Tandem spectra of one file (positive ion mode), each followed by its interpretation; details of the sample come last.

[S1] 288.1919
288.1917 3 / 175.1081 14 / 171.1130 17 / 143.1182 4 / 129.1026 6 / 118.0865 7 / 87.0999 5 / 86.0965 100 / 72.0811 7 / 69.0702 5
Tentatively Ile-Gly-Val, CCC(C)C(N)C(=O)NCC(=O)NC(C(=O)O)C(C)C or a related isomer (C13H25N3O4, [M+H]+). Class: Polypeptides. (p = 0.52). It comes off at 180 s.
Peak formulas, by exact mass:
- 69.0702 C5H9+
- 72.0811 C4H10N+
- 86.0965 C5H12N+
- 118.0865 C5H12NO2+
- 129.1026 C6H13N2O+
- 171.1130 C8H15N2O2+
- 175.1081 C7H15N2O3+
- 288.1917 precursor
Structure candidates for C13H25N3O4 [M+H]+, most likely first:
- Ile-Gly-Val, CCC(C)C(N)C(=O)NCC(=O)NC(C(=O)O)C(C)C, p=35%
- Leu-Gly-Val, CC(C)CC(N)C(=O)NCC(=O)NC(C(=O)O)C(C)C, p=6%
- something else, p=59%

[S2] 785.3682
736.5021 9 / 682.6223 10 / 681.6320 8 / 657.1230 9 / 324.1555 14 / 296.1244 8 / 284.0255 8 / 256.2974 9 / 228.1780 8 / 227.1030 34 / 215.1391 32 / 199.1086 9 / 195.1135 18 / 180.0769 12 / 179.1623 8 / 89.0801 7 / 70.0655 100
Ion C33H53N8O14+, likely [M+H]+ of C33H52N8O14; structure open. Class: Polypeptides. This scan alone may not settle the call. (p = 0.90). It comes off at 184 s.
Peak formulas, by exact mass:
- 70.0655 C4H8N+
- 180.0769 C8H10N3O2+
- 195.1135 C10H15N2O2+
- 199.1086 C9H15N2O3+
- 215.1391 C10H19N2O3+
- 227.1030 C10H15N2O4+
- 284.0255 C7H10NO11+
- 296.1244 C13H18N3O5+
- 324.1555 C15H22N3O5+
Structure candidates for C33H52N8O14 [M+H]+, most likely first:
- CC(C)CC(NC(=O)C(CCC(=O)O)NC(=O)C1CCCN1C(=O)C1CCCN1C(=O)C(CO)NC(=O)C(N)CCC(=O)O)C(=O)NC(CC(N)=O)C(=O)O (in silico), p=9%
- CCC(C)C(NC(=O)C(CCC(=O)O)NC(=O)C1CCCN1C(=O)C1CCCN1C(=O)C(CO)NC(=O)C(N)CCC(=O)O)C(=O)NC(CC(N)=O)C(=O)O (in silico), p=3%
- something else, p=88%

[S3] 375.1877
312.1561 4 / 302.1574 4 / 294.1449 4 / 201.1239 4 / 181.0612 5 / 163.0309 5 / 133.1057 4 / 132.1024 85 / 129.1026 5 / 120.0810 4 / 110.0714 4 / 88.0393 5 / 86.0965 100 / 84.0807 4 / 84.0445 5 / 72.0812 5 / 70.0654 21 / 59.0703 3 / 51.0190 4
Tentatively Gln-Asp-Ile, CCC(C)C(NC(=O)C(CC(=O)O)NC(=O)C(N)CCC(N)=O)C(=O)O or a related isomer (C15H26N4O7, [M+H]+). (p = 0.50). It comes off at 200 s.
Peak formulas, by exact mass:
- 70.0654 C4H8N+
- 72.0812 C4H10N+
- 84.0445 C4H6NO+
- 86.0965 C5H12N+
- 88.0393 C3H6NO2+
- 110.0714 C5H8N3+
- 120.0810 C8H10N+
- 129.1026 C6H13N2O+
- 132.1024 C6H14NO2+
- 181.0612 C8H9N2O3+
- 201.1239 C9H17N2O3+
- 294.1449 C14H20N3O4+
- 312.1561 C14H22N3O5+

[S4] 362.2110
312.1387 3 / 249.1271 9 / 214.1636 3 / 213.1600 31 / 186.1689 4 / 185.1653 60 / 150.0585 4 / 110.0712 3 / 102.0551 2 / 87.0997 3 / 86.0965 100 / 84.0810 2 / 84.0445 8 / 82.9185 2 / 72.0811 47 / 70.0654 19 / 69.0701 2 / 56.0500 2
Ion C16H32N3O4S+, likely [M+H]+ of C16H31N3O4S; structure open. Class: Polypeptides. (p = 0.99). It comes off at 202 s.
Peak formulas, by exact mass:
- 70.0654 C4H8N+
- 72.0811 C4H10N+
- 84.0445 C4H6NO+
- 86.0965 C5H12N+
- 150.0585 C5H12NO2S+
- 185.1653 C10H21N2O+
- 213.1600 C11H21N2O2+
- 249.1271 C10H21N2O3S+
Structure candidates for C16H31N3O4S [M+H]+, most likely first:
- Ile-Val-Met, CCC(C)C(N)C(=O)NC(C(=O)NC(CCSC)C(=O)O)C(C)C, p=19%
- Leu-Val-Met, CSCCC(NC(=O)C(NC(=O)C(N)CC(C)C)C(C)C)C(=O)O, p=5%
- Val-Ile-Met, CCC(C)C(NC(=O)C(N)C(C)C)C(=O)NC(CCSC)C(=O)O, p=4%
- something else, p=72%

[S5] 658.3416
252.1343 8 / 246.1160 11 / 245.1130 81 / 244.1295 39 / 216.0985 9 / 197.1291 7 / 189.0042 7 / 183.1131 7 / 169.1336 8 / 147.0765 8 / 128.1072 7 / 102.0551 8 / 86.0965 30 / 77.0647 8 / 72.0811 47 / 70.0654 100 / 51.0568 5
Small ions: 147.0765 C5H11N2O3+, 128.1072 C7H14NO+, 102.0551 C4H8NO2+, 86.0965 C5H12N+, 72.0811 C4H10N+, 70.0654 C4H8N+. It comes off at 221 s.

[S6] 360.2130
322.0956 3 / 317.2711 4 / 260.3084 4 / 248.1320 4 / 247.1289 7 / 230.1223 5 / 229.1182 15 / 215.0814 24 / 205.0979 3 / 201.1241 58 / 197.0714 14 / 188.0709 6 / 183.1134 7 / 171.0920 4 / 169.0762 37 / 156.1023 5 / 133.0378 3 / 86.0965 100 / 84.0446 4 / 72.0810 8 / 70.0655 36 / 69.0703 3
Ion C16H30N3O6+, likely [M+H]+ of C16H29N3O6; structure open. (p = 0.81). It comes off at 225 s.
Peak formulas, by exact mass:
- 70.0655 C4H8N+
- 72.0810 C4H10N+
- 84.0446 C4H6NO+
- 86.0965 C5H12N+
- 156.1023 C8H14NO2+
- 169.0762 C11H9N2+
- 183.1134 C9H15N2O2+
- 188.0709 C11H10NO2+
- 197.0714 C12H9N2O+
- 201.1241 C9H17N2O3+
- 229.1182 C10H17N2O4+
- 247.1289 C10H19N2O5+
Structure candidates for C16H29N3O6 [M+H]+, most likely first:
- Leu-Asp-Leu, CC(C)CC(N)C(=O)NC(CC(=O)O)C(=O)NC(CC(C)C)C(=O)O, p=15%
- Leu-Glu-Val, CC(C)CC(N)C(=O)NC(CCC(=O)O)C(=O)NC(C(=O)O)C(C)C, p=10%
- Leu-Asp-Ile, CCC(C)C(NC(=O)C(CC(=O)O)NC(=O)C(N)CC(C)C)C(=O)O, p=8%
- Ile-Asp-Ile, CCC(C)C(N)C(=O)NC(CC(=O)O)C(=O)NC(C(=O)O)C(C)CC, p=8%
- Ile-Leu-Asp, CCC(C)C(N)C(=O)NC(CC(C)C)C(=O)NC(CC(=O)O)C(=O)O, p=7%
- something else, p=52%

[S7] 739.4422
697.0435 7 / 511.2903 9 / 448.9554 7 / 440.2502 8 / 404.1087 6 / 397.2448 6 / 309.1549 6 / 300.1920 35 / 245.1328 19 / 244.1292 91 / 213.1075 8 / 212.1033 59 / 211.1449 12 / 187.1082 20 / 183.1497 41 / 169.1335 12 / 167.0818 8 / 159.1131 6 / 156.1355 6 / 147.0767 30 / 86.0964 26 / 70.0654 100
Small ions: 167.0818 C8H11N2O2+, 159.1131 C7H15N2O2+, 147.0767 C5H11N2O3+, 86.0964 C5H12N+, 70.0654 C4H8N+. It comes off at 244 s.

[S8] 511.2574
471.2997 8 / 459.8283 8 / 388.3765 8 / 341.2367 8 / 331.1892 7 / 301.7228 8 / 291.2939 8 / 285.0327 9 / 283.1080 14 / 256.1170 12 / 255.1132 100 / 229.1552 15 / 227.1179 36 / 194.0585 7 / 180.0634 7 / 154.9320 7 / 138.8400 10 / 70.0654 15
Ion C27H35N4O6+, likely [M+H]+ of C27H34N4O6; structure open. This scan alone may not settle the call. (p = 0.80). It comes off at 357 s.
Peak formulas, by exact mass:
- 70.0654 C4H8N+
- 227.1179 C14H15N2O+
- 229.1552 C11H21N2O3+
- 255.1132 C15H15N2O2+
- 283.1080 C16H15N2O3+

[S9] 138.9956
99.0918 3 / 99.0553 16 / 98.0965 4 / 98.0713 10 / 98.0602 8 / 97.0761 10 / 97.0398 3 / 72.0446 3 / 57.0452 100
Unknown. It comes off at 376 s.

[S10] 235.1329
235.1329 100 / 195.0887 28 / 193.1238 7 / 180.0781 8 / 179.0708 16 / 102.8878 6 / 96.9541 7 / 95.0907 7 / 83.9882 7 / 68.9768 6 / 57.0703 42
Tentative composition C14H19O3+. It comes off at 379 s.

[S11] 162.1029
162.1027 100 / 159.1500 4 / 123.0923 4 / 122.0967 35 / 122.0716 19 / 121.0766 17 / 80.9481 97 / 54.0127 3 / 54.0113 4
Ion formula C9H12N3+; adduct and structure open. This scan alone may not settle the call. It comes off at 412 s.

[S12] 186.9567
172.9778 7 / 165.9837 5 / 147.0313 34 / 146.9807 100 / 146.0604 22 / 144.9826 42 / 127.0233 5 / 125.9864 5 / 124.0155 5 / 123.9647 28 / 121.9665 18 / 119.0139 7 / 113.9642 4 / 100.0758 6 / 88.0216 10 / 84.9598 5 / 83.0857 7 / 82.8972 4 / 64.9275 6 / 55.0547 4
Reads as inorganic or metal-containing ion. (p = 0.65). It comes off at 435 s.

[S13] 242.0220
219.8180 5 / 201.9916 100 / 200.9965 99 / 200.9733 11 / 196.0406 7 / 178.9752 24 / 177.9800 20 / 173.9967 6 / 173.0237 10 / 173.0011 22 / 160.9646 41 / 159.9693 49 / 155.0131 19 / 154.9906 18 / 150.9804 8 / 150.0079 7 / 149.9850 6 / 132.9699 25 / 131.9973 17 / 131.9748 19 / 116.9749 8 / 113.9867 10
Reads as iron adduct ion (FeC7H12N3O3+). (p = 0.84). It comes off at 435 s.

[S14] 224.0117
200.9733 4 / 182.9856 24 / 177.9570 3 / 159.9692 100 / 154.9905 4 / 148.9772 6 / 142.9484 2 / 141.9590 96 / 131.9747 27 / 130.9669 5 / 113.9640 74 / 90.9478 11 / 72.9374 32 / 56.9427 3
Reads as inorganic or metal-containing ion. (p = 0.80). It comes off at 540 s.

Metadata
Source: Staphylococcus aureus
Acquired on: Q Exactive
Preparation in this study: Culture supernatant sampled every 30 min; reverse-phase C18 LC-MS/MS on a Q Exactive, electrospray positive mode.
Sample metadata: time: 150 min; medium: cation-adjusted Mueller-Hinton broth; material: culture supernatant; method: C18 reverse phase, positive ESI, Q Exactive; strain: USA300
Data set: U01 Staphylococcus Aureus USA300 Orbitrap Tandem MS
